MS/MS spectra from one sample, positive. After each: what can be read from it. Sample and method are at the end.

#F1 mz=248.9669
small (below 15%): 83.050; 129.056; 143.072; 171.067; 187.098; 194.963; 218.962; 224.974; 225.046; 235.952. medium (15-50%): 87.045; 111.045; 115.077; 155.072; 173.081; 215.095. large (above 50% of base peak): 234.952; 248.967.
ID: Unassigned. It comes off at 23 s.

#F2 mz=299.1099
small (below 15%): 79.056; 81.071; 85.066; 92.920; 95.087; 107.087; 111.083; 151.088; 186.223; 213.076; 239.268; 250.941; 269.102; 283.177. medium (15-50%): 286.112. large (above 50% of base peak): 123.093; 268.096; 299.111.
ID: Small ions: 123.093 C7H11N2+, 107.087 C8H11+, 95.087 C7H11+, 81.071 C6H9+, 79.056 C6H7+. It comes off at 297 s.

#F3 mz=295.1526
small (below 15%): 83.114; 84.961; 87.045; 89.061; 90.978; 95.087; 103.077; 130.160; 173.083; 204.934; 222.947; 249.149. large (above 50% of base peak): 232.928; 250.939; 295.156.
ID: Neutral losses: CH2O2 to 249.149. Small ions: 130.160 C8H20N+, 95.087 C7H11+, 89.061 C4H9O2+, 87.045 C4H7O2+. It comes off at 303 s.

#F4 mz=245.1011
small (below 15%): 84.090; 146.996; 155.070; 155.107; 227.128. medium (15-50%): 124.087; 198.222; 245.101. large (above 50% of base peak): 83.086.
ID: Candidate ion formulas, none certain: C12H13N4O2+ (score 0.08, explains 48%). Small ions: 83.086 C6H11+. It comes off at 315 s.

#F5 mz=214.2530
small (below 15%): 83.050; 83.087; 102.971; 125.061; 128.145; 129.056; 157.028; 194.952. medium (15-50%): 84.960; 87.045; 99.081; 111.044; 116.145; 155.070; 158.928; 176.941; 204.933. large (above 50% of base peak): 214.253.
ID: Tentative composition C14H32N+. This spectrum alone may not be enough to confirm it. Some main peaks are unassigned, so the spectrum may be mixed. It comes off at 364 s.

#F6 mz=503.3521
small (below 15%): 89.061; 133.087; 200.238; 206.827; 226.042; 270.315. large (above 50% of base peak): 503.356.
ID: The ion is C25H52NaO8+. Another ion of the same compound would help confirm this. It comes off at 390 s.

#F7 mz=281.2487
medium (15-50%): 81.071 [C6H9+]; 83.086 [C6H11+ (C12H22O2 lost)]; 85.102 [C6H13+ (C12H20O2 lost)]; 93.071 [C7H9+ (C11H24O2 lost)]; 97.066 [C6H9O+ (C12H24O lost)]; 97.102 [C7H13+ (C11H20O2 lost)]; 99.081 [C6H11O+ (C12H22O lost)]; 107.086 [C8H11+ (C10H22O2 lost)]; 109.102 [C8H13+ (C10H20O2 lost)]; 121.101 [C9H13+ (C9H20O2 lost)]; 135.117 [C10H15+ (C8H18O2 lost)]; 149.133 [C11H17+ (C7H16O2 lost)]; 163.148 [C12H19+ (C6H14O2 lost)]; 233.900; 247.246; 265.257. large (above 50% of base peak): 95.086 [C7H11+ (C11H22O2 lost)]; 186.221.
ID: The ion is C18H33O2+. It comes off at 479 s.

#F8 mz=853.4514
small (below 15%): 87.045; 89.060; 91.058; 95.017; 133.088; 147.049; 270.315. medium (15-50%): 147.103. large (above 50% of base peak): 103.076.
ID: Small ions: 89.060 C4H9O2+, 87.045 C4H7O2+. It comes off at 559 s.

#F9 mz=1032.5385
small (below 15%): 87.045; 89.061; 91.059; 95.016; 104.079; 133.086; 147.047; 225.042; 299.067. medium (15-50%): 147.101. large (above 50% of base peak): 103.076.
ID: Small ions: 89.061 C4H9O2+, 87.045 C4H7O2+. It comes off at 602 s.

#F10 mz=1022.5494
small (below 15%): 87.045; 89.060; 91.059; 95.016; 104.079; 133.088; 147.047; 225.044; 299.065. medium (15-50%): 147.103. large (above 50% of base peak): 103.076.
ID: Small ions: 89.060 C4H9O2+, 87.045 C4H7O2+. It comes off at 609 s.

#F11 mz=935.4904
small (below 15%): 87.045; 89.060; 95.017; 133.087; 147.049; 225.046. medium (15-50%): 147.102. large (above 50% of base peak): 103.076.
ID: Small ions: 89.060 C4H9O2+, 87.045 C4H7O2+. It comes off at 641 s.

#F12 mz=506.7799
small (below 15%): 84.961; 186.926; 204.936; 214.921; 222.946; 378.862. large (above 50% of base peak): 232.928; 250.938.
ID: Reads as inorganic or metal-containing ion. It comes off at 666 s.

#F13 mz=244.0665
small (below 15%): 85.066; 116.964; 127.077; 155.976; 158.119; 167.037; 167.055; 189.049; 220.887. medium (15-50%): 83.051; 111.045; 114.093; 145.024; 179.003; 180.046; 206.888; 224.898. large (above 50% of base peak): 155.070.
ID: Small ions: 114.093 C6H12NO+, 83.051 C5H7O+. It comes off at 687 s.

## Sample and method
Mass spectrometer: Q Exactive
Preparation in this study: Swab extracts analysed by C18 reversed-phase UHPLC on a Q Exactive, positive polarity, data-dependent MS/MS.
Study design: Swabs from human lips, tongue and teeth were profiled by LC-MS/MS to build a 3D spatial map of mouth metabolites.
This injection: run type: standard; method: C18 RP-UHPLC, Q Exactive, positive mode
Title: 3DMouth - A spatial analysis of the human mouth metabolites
